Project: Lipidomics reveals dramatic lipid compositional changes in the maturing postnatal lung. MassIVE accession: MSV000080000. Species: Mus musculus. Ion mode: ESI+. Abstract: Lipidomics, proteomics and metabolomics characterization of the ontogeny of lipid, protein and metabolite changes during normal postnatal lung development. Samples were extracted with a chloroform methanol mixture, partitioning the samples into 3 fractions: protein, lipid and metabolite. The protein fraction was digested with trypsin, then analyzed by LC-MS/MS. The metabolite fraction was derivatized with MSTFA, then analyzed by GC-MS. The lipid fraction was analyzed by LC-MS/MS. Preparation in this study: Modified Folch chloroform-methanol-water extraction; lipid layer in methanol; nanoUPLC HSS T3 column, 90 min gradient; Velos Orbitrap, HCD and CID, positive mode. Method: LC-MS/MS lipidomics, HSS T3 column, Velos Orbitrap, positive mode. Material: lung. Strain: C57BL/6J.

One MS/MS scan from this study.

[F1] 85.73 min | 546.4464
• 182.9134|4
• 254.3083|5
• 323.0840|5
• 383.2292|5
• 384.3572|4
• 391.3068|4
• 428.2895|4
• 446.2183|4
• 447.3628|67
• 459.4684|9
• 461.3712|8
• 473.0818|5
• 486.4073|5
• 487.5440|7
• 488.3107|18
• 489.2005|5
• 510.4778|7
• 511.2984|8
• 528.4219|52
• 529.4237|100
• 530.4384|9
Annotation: Ion formula probably C34H60NO4+.
